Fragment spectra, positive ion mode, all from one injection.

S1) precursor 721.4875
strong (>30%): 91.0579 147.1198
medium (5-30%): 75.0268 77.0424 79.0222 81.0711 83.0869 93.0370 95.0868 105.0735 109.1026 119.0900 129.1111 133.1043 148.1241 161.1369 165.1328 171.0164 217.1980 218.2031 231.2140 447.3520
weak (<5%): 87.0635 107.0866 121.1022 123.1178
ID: Tentative composition C39H70NaO10+. Another ion of the same compound would help confirm this. Some main peaks are unassigned, so the spectrum may be mixed. Observed at 366 s.

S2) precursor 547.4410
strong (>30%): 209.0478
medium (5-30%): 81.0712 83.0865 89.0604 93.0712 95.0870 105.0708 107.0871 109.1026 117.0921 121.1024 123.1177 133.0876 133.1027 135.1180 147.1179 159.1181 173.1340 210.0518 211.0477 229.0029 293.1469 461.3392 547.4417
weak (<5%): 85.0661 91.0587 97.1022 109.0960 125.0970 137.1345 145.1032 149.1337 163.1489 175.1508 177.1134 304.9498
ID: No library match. No formula scored well. Small ions: 123.1177 C9H15+, 89.0604 C4H9O2+. Commonly read as 89.0604 (polyethylene glycol unit), though other structures fit. Observed at 367 s.

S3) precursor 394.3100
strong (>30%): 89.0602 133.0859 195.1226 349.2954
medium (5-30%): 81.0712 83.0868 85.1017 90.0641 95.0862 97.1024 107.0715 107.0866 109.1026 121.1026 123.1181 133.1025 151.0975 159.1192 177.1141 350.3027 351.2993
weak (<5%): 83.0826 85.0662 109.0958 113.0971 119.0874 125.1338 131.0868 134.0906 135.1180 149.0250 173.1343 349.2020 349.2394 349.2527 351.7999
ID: Tentative composition C27H40NO+. A better scan would help confirm this. Some main peaks are unassigned, so the spectrum may be mixed. Observed at 367 s.

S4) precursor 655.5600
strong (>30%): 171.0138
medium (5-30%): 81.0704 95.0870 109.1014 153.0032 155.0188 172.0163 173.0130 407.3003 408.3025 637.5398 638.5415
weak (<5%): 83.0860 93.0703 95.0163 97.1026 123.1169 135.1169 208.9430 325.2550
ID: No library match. No formula scored well. Small ions: 109.1014 C8H13+, 81.0704 C6H9+. Observed at 367 s.

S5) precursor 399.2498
strong (>30%): 83.0862 [C6H11+] 101.0964 [C6H13O+] 199.0728 [C6H16O5P+] 299.1619 [C12H28O6P+]
medium (5-30%): 81.0710 89.0602 [C4H9O2+] 95.0870 98.9856 101.0609 109.1027 133.0858 143.0121 189.0936 200.0772 296.2993 300.1693 311.2939 327.2011 381.3778
weak (<5%): 93.0710 107.0868 121.1026 123.1183 125.0016 129.0557 135.1181 147.0671 149.0251 177.1139 243.1014 381.3215 382.3829
ID: Tentatively Tri(butoxyethyl)phosphate, CCCCOCCOP(=O)(OCCOCCCC)OCCOCCCC (C18H39O7P, [M+H]+). Class: Organic phosphoric acids and derivatives. Observed at 370 s.
Possible structures for C18H39O7P [M+H]+ (probability): Tri(butoxyethyl)phosphate, CCCCOCCOP(=O)(OCCOCCCC)OCCOCCCC 61% | tris[1-(2-methylpropoxy)ethyl] phosphate, CC(C)COC(C)OP(=O)(OC(C)OCC(C)C)OC(C)OCC(C)C 12% | other 27%

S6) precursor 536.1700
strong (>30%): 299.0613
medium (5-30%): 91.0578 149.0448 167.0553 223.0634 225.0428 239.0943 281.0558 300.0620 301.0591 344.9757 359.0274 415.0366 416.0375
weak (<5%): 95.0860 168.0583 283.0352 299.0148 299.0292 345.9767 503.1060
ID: Likely siloxane background ion. Observed at 370 s.

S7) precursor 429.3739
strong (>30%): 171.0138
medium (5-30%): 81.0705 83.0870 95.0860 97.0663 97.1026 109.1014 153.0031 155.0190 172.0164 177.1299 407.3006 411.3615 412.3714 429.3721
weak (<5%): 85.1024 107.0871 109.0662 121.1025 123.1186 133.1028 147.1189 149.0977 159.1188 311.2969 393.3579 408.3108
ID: Ion formula C29H49O2+; adduct and structure open. A better scan would help confirm this. Some main peaks are unassigned, so the spectrum may be mixed. Observed at 370 s.

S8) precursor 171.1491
strong (>30%): 89.0714 [C3H9N2O+ (loss of C6H10)] 130.0612 171.1491 [C9H19N2O+ precursor]
medium (5-30%): 83.0861 [C6H11+ (loss of C3H8N2O)]
weak (<5%): 109.1029 130.1609 131.0661 131.0872
ID: C9H19N2O+; most likely C9H18N2O as [M+H]+. No structure assigned. Observed at 371 s.
Possible structures for C9H18N2O [M+H]+ (probability): 3-amino-N-cyclohexylpropanamide, NCCC(=O)NC1CCCCC1 21% | 3-amino-N-(1-methylcyclopentyl)propanamide, CC1(NC(=O)CCN)CCCC1 5% | 2-amino-N-cyclohexylpropanamide, CC(N)C(=O)NC1CCCCC1 3% | 3-Cyclohexyl-1,1-dimethylurea, CN(C)C(=O)NC1CCCCC1 3% | other 68%

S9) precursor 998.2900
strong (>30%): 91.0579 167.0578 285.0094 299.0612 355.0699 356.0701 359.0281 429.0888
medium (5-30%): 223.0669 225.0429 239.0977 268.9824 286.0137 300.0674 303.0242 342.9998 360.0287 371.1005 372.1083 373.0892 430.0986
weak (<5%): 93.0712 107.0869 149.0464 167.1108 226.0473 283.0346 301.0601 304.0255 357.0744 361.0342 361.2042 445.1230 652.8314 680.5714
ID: Likely siloxane background ion. Observed at 371 s.

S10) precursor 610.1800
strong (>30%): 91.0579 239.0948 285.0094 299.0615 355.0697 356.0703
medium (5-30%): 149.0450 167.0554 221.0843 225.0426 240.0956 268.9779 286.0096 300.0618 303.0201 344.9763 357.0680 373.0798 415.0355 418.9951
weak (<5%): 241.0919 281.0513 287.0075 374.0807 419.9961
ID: Likely siloxane background ion. Observed at 372 s.

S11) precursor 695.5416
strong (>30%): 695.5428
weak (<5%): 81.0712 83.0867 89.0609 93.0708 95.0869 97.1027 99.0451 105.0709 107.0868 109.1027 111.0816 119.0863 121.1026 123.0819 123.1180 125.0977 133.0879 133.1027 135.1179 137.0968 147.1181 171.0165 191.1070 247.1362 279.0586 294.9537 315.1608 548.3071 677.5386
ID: Likely inorganic or metal-containing ion. A better scan would help confirm this. Observed at 372 s.

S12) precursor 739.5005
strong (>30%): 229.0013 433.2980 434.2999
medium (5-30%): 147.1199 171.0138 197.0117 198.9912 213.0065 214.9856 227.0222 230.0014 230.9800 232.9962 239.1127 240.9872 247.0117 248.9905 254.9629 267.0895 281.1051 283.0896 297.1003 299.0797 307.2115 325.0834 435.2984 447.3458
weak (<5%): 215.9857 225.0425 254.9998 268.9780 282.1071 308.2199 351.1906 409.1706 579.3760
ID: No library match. Candidate ion formulas, none certain: C40H72N2O8P+, score 0.18. Observed at 373 s.

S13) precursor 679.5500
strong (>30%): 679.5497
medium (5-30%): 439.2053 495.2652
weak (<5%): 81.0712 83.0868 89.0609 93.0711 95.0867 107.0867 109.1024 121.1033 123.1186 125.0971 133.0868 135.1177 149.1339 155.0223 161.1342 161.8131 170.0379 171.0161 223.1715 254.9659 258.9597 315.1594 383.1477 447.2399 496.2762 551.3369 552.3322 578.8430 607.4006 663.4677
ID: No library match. No formula scored well. Small ions: 135.1177 C10H15+. Observed at 374 s.

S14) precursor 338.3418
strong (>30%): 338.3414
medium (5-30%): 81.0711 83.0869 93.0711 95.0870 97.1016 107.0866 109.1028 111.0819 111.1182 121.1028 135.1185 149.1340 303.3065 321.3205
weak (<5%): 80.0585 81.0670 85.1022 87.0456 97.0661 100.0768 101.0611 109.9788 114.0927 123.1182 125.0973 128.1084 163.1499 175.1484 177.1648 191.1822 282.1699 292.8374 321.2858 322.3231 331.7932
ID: C22H44NO+; most likely C22H43NO as [M+H]+. No structure assigned. Observed at 374 s.

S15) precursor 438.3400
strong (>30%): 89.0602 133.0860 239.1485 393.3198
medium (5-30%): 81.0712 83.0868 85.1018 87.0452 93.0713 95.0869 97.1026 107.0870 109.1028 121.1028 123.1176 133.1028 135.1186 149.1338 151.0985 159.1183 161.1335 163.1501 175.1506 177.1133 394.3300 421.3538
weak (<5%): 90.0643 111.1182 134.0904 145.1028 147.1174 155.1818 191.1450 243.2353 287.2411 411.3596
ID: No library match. Candidate ion formulas, none certain: C22H48NO7+, score 0.12. Neutral losses: CH3NO to 393.3198. Small ions: 123.1176 C9H15+, 89.0602 C4H9O2+, 85.1018 C6H13+. Commonly read as 89.0602 (polyethylene glycol unit), though other structures fit. Observed at 375 s.

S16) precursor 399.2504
strong (>30%): 83.0861 [C6H11+] 89.0603 [C4H9O2+] 101.0964 [C6H13O+] 199.0728 [C6H16O5P+] 299.1613 [C12H28O6P+]
medium (5-30%): 95.0867 98.9856 133.0859 143.0123 200.0782 296.2961 300.1687 311.3011 327.2069 [C18H32O3P+ (loss of H8O4)]
weak (<5%): 97.1022 109.1022 111.0450 121.1023 123.1180 133.1026 135.1183 137.1334 149.0242 151.0884 177.1137 243.1035 283.2661 355.1986
ID: [M+H]+ of C18H39O7P; probably Tri(butoxyethyl)phosphate, CCCCOCCOP(=O)(OCCOCCCC)OCCOCCCC or a near isomer. Class: Organic phosphoric acids and derivatives. Observed at 376 s.
Possible structures for C18H39O7P [M+H]+ (probability): Tri(butoxyethyl)phosphate, CCCCOCCOP(=O)(OCCOCCCC)OCCOCCCC 44% | other 56%

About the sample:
Source given for the study: Homo sapiens
Mass spectrometer: Q Exactive
Preparation in this study: Soil swab extracts analysed by LC-MS/MS on a Q Exactive; injection blanks and an extraction blank included.
This injection: treatment: corpse decomposition; setting: pine forest; material: soil beneath corpse left hip; health: pre rupture; time: 0 days since placement
Dataset: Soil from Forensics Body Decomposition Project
